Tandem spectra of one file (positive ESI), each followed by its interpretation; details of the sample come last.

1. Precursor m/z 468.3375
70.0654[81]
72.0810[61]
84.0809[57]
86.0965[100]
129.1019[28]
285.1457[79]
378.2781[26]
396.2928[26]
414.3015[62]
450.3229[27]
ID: Small ions: 86.0965 C5H12N+, 84.0809 C5H10N+, 72.0810 C4H10N+, 70.0654 C4H8N+. Possible markers: 86.0965 (leucine or isoleucine immonium), 84.0809 (lysine or pipecolate immonium), 70.0654 (proline immonium). Retention time: 2.8 min.

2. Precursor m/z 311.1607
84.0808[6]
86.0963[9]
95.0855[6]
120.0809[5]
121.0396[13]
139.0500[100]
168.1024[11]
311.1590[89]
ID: Candidate ion formulas, none certain: C15H23N2O5+ (83% of fragment height). If right, neutral C15H22N2O5, [M+H]+. Under C15H23N2O5+: fragments: 168.1024 C9H14NO2+, 139.0500 C6H7N2O2+, 121.0396 C6H5N2O+, 120.0809 C8H10N+, 95.0855 C7H11+, 86.0963 C5H12N+, 84.0808 C5H10N+. Retention time: 2.9 min.

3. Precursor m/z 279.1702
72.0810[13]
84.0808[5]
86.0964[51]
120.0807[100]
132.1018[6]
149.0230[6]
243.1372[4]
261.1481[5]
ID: [M+H]+ of C15H22N2O3; a weak lead is H-Phe-Leu-OH, CC(C)CC(NC(=O)C(N)Cc1ccccc1)C(=O)O or something close to it. Likely class: Carboxylic acids and derivatives. Estimated probability 0.53. Retention time: 2.9 min.
Annotated peaks: m/z 149.0230 C8H5O3+ loss of C7H18N2 | m/z 132.1018 C6H14NO2+ loss of C9H9NO | m/z 120.0807 C8H10N+ loss of C7H13NO3 | m/z 86.0964 C5H12N+ loss of C10H11NO3 | m/z 84.0808 C5H10N+ loss of C10H13NO3 | m/z 72.0810 C4H10N+

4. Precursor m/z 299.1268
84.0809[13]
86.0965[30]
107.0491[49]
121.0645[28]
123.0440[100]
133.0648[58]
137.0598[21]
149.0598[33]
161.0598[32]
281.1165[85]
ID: Losses from the precursor: H2O to 281.1165. Candidate ion formulas, none certain: C13H20ClN4O2+ (95% of fragment height). If right, neutral C13H19ClN4O2, [M+H]+. Under C13H20ClN4O2+: fragments: 281.1165 C13H18ClN4O+, 133.0648 C9H9O+, 121.0645 C8H9O+, 107.0491 C7H7O+, 86.0965 C5H12N+, 84.0809 C5H10N+. Retention time: 2.9 min.

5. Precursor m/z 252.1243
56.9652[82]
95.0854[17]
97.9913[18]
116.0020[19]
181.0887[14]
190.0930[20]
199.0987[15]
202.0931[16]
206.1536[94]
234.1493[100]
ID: Small ions: 95.0854 C7H11+. Retention time: 3.0 min.

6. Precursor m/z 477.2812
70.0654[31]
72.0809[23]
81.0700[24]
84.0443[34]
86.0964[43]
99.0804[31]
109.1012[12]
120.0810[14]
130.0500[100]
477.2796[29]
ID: Small ions: 130.0500 C5H8NO3+, 120.0810 C8H10N+, 109.1012 C8H13+, 99.0804 C6H11O+, 86.0964 C5H12N+, 84.0443 C4H6NO+, 81.0700 C6H9+, 72.0809 C4H10N+, 70.0654 C4H8N+. Possible markers: 86.0964 (leucine or isoleucine immonium), 84.0443 (glutamate or glutamine fragment), 70.0654 (proline immonium). Retention time: 3.2 min.

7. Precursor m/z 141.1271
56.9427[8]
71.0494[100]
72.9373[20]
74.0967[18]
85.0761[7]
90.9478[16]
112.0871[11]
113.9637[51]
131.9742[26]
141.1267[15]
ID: Likely formula C9H16O ([M+H]+, ion C9H17O+). Retention time: 3.3 min.

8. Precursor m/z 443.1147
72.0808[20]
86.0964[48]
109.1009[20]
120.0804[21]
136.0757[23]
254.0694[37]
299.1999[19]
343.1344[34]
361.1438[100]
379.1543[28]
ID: Small ions: 136.0757 C8H10NO+, 120.0804 C8H10N+, 109.1009 C8H13+, 86.0964 C5H12N+, 72.0808 C4H10N+. Possible markers: 136.0757 (tyrosine immonium), 120.0804 (phenylalanine immonium), 86.0964 (leucine or isoleucine immonium). Candidate ion formulas, none certain: C15H27N2O9S2+ (82% of fragment height). Retention time: 3.3 min.

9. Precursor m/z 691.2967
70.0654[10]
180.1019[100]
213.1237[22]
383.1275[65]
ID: Small ions: 70.0654 C4H8N+. Candidate ion formulas, none certain: C37H47N4O5S2+ (97% of fragment height). Retention time: 3.4 min.

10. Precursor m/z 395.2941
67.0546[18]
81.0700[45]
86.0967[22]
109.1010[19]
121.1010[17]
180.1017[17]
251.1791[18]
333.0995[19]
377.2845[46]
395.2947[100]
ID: Losses from the precursor: H2O to 377.2845. Small ions: 121.1010 C9H13+, 109.1010 C8H13+, 86.0967 C5H12N+, 81.0700 C6H9+, 67.0546 C5H7+. Possible markers: 86.0967 (leucine or isoleucine immonium). Retention time: 3.5 min.

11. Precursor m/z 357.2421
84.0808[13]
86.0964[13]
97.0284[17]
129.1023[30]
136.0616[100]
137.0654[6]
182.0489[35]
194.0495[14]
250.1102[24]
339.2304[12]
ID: Small ions: 136.0616 C5H6N5+, 129.1023 C6H13N2O+, 97.0284 C5H5O2+, 86.0964 C5H12N+, 84.0808 C5H10N+. Possible markers: 136.0616 (protonated adenine). Retention time: 3.5 min.

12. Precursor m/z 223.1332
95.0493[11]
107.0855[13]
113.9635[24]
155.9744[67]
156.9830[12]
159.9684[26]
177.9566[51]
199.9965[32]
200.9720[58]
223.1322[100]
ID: Small ions: 107.0855 C8H11+, 95.0493 C6H7O+. Retention time: 3.6 min.

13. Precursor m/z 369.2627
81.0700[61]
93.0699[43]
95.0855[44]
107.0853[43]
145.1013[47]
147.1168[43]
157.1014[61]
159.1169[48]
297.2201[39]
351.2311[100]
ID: Likely formula C21H36O5 ([M+H]+, ion C21H37O5+). Estimated probability 0.92. Retention time: 3.7 min.
Chance of each structure for C21H36O5 [M+H]+: Beta-Cortol, CC12CCC(O)CC1CCC1C2C(O)CC2(C)C1CCC2(O)C(O)CO 28% | other 72%
Annotated peaks: m/z 297.2201 C21H29O+ loss of H8O4 | m/z 159.1169 C12H15+ | m/z 157.1014 C12H13+ | m/z 147.1168 C11H15+ | m/z 145.1013 C11H13+ | m/z 107.0853 C8H11+ | m/z 95.0855 C7H11+ | m/z 93.0699 C7H9+ | m/z 81.0700 C6H9+

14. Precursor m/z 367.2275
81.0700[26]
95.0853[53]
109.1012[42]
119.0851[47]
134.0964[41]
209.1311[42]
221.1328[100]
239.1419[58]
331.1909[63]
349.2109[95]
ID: Ion formula probably C24H31O3+. Estimated probability 0.60. Retention time: 3.8 min.
Annotated peaks: m/z 221.1328 C17H17+ loss of C7H14O3 | m/z 119.0851 C9H11+ | m/z 109.1012 C8H13+ | m/z 95.0853 C7H11+ | m/z 81.0700 C6H9+

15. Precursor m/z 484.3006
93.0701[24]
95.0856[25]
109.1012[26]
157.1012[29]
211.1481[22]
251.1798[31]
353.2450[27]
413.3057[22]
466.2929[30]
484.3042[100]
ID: Candidate ion formulas, none certain: C24H42N3O7+ (87% of fragment height). If right, neutral C24H41N3O7, [M+H]+. Under C24H42N3O7+: main product ions: 466.2929 C24H40N3O6+, 251.1798 C19H23+, 211.1481 C16H19+, 157.1012 C12H13+, 109.1012 C8H13+, 95.0856 C7H11+, 93.0701 C7H9+. Retention time: 3.9 min.

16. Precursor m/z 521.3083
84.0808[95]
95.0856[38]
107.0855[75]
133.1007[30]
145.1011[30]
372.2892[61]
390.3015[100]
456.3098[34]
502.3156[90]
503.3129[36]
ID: Small ions: 145.1011 C11H13+, 133.1007 C10H13+, 107.0855 C8H11+, 95.0856 C7H11+, 84.0808 C5H10N+. Possible markers: 84.0808 (lysine or pipecolate immonium). Retention time: 3.9 min.

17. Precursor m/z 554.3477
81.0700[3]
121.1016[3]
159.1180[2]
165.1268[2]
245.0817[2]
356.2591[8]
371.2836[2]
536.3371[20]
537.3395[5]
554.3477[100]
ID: Ion formula probably C33H48NO6+. Estimated probability 0.51. Retention time: 4.1 min.
Chance of each structure for C33H47NO6 [M+H]+: COC1=C(C)C(=O)OC1=C1OC2=CCC3CCC4CCC(C2C1C)N3C4C(O)C1CC(CCC(C)C)CC2OC21 (in silico) 4% | COC1=C(C)C(=O)OC1=C1OC2=CCC3CCC(O)(C4CCCC(C5CCCC5)C4)C4CCCC(C2C1C)[N+]34[O-] (in silico) 3% | COC1=C(C)C(=O)OC1=C1OC2=CCC3CCC4CCC(C2C1C)[N+]3([O-])C4C(O)C1CCCC(C2CCCC2)C1 (in silico) 3% | other 90%
Annotated peaks: m/z 554.3477 C33H48NO6+ precursor | m/z 536.3371 C33H46NO5+ loss of H2O | m/z 356.2591 C23H34NO2+ loss of C10H14O4 | m/z 245.0817 C14H13O4+ | m/z 165.1268 C11H17O+ | m/z 121.1016 C9H13+ | m/z 81.0700 C6H9+

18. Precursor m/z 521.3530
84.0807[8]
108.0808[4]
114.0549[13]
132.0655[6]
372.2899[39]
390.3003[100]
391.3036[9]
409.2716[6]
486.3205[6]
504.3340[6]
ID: Small ions: 132.0655 C5H10NO3+, 114.0549 C5H8NO2+, 84.0807 C5H10N+. Retention time: 4.1 min.

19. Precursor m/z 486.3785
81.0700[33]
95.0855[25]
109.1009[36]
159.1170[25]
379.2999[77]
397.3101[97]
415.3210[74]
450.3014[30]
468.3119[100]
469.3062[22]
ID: Likely formula C27H48O6 ([M+NH4]+, ion C27H52NO6+). Likely class: Steroids and steroid derivatives. Estimated probability 0.93. Retention time: 4.2 min.
Annotated peaks: m/z 415.3210 C27H43O3+ loss of H9NO3 | m/z 397.3101 C27H41O2+ loss of H11NO4 | m/z 159.1170 C12H15+ | m/z 109.1009 C8H13+ | m/z 95.0855 C7H11+ | m/z 81.0700 C6H9+

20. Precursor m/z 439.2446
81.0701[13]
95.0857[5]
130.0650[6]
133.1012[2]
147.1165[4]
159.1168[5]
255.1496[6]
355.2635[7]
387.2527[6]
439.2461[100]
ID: Ion formula probably C25H36NaO5+. Another ion of the same compound would help confirm this. Estimated probability 0.87. Retention time: 4.3 min.
Annotated peaks: m/z 439.2461 C25H36NaO5+ precursor | m/z 387.2527 C24H35O4+ loss of CHNaO | m/z 355.2635 C24H35O2+ loss of CHNaO3 | m/z 159.1168 C12H15+ | m/z 147.1165 C11H15+ | m/z 133.1012 C10H13+ | m/z 95.0857 C7H11+ | m/z 81.0701 C6H9+

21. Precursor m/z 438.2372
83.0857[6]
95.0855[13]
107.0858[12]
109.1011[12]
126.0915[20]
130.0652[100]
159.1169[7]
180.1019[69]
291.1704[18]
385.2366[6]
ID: Ion formula probably C25H32N3O4+. Estimated probability 0.66. Retention time: 4.4 min.
Annotated peaks: m/z 291.1704 C16H23N2O3+ loss of C9H9NO | m/z 180.1019 C10H14NO2+ | m/z 159.1169 C12H15+ | m/z 130.0652 C9H8N+ | m/z 126.0915 C7H12NO+ | m/z 109.1011 C8H13+ | m/z 107.0858 C8H11+ | m/z 95.0855 C7H11+ | m/z 83.0857 C6H11+

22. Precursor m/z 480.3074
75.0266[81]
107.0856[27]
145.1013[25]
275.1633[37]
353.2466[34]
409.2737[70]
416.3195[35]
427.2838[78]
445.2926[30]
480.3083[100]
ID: Small ions: 145.1013 C11H13+, 107.0856 C8H11+. Retention time: 4.5 min.

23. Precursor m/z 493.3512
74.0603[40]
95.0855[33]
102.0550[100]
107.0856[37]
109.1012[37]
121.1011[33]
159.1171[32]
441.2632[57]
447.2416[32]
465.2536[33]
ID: Small ions: 159.1171 C12H15+, 121.1011 C9H13+, 109.1012 C8H13+, 107.0856 C8H11+, 102.0550 C4H8NO2+, 95.0855 C7H11+, 74.0603 C3H8NO+. Retention time: 4.5 min.

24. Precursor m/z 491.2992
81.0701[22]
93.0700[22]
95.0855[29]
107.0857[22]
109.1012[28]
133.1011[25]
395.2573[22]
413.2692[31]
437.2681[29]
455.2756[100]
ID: Ion formula probably C28H43O7+. Estimated probability 0.53. Retention time: 4.6 min.
Annotated peaks: m/z 437.2681 C28H37O4+ loss of 3 H2O | m/z 413.2692 C26H37O4+ loss of C2H6O3 | m/z 395.2573 C26H35O3+ loss of C2H8O4 | m/z 133.1011 C10H13+ | m/z 109.1012 C8H13+ | m/z 107.0857 C8H11+ | m/z 95.0855 C7H11+ | m/z 93.0700 C7H9+ | m/z 81.0701 C6H9+

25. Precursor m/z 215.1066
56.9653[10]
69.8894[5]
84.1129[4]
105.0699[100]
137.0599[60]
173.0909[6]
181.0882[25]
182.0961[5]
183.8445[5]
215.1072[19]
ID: Ion formula probably C14H15O2+. The call may need more than this one scan. Estimated probability 0.78. Retention time: 4.6 min.
Chance of each structure for C14H14O2 [M+H]+: Phenylethyl resorcinol, CC(c1ccccc1)c1ccc(O)cc1O 29% | Dihydropinosylvin, Oc1cc(O)cc(CCc2ccccc2)c1 11% | 2-(1-phenylethyl)benzene-1,3-diol, CC(c1ccccc1)c1c(O)cccc1O 4% | other 56%
Annotated peaks: m/z 215.1072 C14H15O2+ precursor | m/z 137.0599 C8H9O2+ loss of C6H6 | m/z 105.0699 C8H9+ loss of C6H6O2

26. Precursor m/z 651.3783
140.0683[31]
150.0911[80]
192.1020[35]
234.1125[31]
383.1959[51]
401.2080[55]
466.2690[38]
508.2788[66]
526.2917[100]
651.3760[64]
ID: Small ions: 150.0911 C9H12NO+. Retention time: 4.6 min.

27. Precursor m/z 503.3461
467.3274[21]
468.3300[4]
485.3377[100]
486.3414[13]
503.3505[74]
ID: Candidate ion formulas, none certain: C29H47N2O5+ (80% of fragment height). Under C29H47N2O5+: fragments: 485.3377 C29H45N2O4+, 467.3274 C29H43N2O3+. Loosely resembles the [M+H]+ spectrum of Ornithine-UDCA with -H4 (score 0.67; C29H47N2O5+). Retention time: 4.8 min.

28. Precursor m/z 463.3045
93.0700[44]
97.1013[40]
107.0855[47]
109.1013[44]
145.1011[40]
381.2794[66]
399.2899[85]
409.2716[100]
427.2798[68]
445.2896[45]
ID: The ion is C27H43O6+. Estimated probability 1.00. Retention time: 4.9 min.
Annotated peaks: m/z 399.2899 C26H39O3+ loss of CH2O2 + H2O | m/z 381.2794 C26H37O2+ loss of CH6O4 | m/z 145.1011 C11H13+ | m/z 109.1013 C8H13+ | m/z 107.0855 C8H11+ | m/z 97.1013 C7H13+ | m/z 93.0700 C7H9+

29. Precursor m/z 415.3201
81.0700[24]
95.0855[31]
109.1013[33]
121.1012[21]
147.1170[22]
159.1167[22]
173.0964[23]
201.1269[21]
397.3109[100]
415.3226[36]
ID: Losses from the precursor: H2O to 397.3109. Small ions: 159.1167 C12H15+, 147.1170 C11H15+, 121.1012 C9H13+, 109.1013 C8H13+, 95.0855 C7H11+, 81.0700 C6H9+. Retention time: 5.1 min.

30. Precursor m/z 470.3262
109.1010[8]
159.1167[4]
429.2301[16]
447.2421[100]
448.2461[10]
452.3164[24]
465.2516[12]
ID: Ion formula probably C29H44NO4+. Some main peaks are unassigned, so the spectrum may be mixed. Retention time: 5.2 min.

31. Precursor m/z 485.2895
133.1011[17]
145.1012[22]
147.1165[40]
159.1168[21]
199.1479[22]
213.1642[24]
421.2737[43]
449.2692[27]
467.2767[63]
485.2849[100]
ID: Losses from the precursor: 2 H2O to 449.2692, CH2O2 + H2O to 421.2737. Small ions: 159.1168 C12H15+, 147.1165 C11H15+, 145.1012 C11H13+, 133.1011 C10H13+. Retention time: 5.8 min.

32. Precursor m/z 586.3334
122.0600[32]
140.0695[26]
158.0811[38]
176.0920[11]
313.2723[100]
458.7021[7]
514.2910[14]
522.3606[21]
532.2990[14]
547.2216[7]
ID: Ion formula probably C26H53NO11P+. Retention time: 6.1 min.

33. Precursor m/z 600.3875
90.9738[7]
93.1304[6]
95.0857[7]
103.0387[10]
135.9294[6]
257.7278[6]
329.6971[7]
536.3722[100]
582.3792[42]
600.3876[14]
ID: Losses from the precursor: H2O to 582.3792, CH2O2 + H2O to 536.3722. Candidate ion formulas, none certain: C35H54NO7+ (56% of fragment height). If right, neutral C35H53NO7, [M+H]+. Under C35H54NO7+: fragments: 582.3792 C35H52NO6+, 536.3722 C34H50NO4+, 103.0387 C4H7O3+, 95.0857 C7H11+. Retention time: 6.6 min.

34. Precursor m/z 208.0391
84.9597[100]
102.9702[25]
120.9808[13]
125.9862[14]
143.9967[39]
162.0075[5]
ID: Probably not a sample metabolite as such: calcium adduct ion, CaC7H10N3O2+. Estimated probability 0.80. Retention time: 6.8 min.

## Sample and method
Species: Rattus norvegicus
Instrument: maXis
Preparation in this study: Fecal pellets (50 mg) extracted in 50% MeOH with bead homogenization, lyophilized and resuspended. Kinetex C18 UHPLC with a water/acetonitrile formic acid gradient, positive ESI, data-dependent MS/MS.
Material: feces
Method: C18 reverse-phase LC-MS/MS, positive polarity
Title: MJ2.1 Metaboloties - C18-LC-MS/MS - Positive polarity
Keywords: MJ2.1 metabolites
MassIVE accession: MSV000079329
